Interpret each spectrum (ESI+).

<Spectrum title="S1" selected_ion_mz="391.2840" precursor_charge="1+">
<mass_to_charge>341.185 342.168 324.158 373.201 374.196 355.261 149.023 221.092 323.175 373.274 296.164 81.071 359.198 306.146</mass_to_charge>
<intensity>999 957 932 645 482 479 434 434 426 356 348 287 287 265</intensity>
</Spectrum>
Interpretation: Ion formula probably C24H39O4+. Much of the strong signal is not assigned to this ion. Elutes at 4.1 min.

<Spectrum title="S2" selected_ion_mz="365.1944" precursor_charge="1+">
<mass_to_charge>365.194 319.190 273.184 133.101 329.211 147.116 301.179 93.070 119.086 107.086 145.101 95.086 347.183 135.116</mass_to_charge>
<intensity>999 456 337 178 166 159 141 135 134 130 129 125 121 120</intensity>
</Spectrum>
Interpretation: Mass differences fit CH2O2 to 319.190, CH2O2 + H2O to 301.179. By mass alone: 145.101 C11H13+, 135.116 C10H15+, 133.101 C10H13+, 119.086 C9H11+, 107.086 C8H11+, 95.086 C7H11+, 93.070 C7H9+. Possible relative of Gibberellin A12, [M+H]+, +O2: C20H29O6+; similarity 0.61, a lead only. Elutes at 4.1 min.

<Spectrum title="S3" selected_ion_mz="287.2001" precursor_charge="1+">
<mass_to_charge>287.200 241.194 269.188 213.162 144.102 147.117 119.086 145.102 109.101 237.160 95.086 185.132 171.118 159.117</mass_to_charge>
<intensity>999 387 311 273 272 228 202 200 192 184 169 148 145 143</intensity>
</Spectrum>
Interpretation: The ion is C19H27O2+. Estimated probability 1.00. Elutes at 4.1 min.
Peaks:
- 95.086 C7H11+ (loss of C12H16O2)
- 109.101 C8H13+ (loss of C11H14O2)
- 119.086 C9H11+ (loss of C10H16O2)
- 145.102 C11H13+ (loss of C8H14O2)
- 147.117 C11H15+ (loss of C8H12O2)
- 159.117 C12H15+ (loss of C7H12O2)
- 171.118 C13H15+ (loss of C6H12O2)
- 185.132 C14H17+ (loss of C5H10O2)
- 287.200 C19H27O2+ (precursor)

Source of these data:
Source: Rattus norvegicus
MS platform: Q Exactive
Preparation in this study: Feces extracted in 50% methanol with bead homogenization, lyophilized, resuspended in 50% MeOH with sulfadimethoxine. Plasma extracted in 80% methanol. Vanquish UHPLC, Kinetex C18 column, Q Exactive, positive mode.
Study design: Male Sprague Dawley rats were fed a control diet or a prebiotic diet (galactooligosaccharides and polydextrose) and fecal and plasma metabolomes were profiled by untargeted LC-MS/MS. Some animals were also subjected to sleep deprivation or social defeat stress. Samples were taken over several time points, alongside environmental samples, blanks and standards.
Run details: extract: methanol-water methanol-water (1:1); treatment: control diet; material: feces; time: time point 2; strain: Sprague Dawley; latitude and longitude as deposited: 42.06 N, 87.67 W; method: C18 reverse phase, positive mode, Q Exactive
Title: ONR Primary - Stool and Plasma
Keywords: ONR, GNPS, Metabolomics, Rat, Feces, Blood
